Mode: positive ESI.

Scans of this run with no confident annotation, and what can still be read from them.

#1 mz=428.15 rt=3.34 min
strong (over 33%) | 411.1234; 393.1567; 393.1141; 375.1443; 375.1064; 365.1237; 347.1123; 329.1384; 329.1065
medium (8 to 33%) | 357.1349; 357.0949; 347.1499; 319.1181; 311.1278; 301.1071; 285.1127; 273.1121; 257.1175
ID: No confident match or formula.

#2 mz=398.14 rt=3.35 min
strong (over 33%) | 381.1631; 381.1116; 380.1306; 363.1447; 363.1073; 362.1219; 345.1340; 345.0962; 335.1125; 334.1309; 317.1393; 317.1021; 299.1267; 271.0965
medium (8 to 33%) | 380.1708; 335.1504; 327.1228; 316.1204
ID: No confident match or formula.

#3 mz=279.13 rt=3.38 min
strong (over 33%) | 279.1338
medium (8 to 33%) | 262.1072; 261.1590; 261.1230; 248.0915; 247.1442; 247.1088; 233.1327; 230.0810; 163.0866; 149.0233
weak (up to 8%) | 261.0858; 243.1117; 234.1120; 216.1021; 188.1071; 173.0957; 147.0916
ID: Unassigned.

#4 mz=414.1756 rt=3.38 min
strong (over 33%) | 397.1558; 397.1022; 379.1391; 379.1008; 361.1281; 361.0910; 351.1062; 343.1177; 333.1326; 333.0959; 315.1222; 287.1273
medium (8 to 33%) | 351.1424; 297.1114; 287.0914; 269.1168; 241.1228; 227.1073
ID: Unassigned.

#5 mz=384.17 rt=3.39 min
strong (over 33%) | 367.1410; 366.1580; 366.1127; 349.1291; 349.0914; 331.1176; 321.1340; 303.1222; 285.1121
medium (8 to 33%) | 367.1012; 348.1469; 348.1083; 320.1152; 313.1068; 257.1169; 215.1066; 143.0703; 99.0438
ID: Low-mass fragments fit 143.0703 C7H11O3+, 99.0438 C5H7O2+.

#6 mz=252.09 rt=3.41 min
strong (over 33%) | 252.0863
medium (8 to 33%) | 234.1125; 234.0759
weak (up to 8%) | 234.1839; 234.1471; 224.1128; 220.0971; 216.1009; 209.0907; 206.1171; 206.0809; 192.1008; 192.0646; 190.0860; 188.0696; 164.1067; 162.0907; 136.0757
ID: Low-mass fragments fit 164.1067 C10H14NO+, 136.0757 C8H10NO+.

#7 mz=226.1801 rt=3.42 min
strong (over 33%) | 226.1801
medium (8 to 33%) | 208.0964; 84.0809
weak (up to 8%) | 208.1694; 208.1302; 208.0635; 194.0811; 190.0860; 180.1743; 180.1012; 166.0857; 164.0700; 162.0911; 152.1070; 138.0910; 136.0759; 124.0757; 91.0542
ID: Low-mass fragments fit 152.1070 C9H14NO+, 138.0910 C8H12NO+, 124.0757 C7H10NO+, 84.0809 C5H10N+.

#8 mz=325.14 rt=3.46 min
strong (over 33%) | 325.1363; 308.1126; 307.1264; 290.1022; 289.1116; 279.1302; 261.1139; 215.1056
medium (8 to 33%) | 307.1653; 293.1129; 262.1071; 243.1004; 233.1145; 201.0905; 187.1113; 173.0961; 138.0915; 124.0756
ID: Low-mass fragments fit 138.0915 C8H12NO+, 124.0756 C7H10NO+.
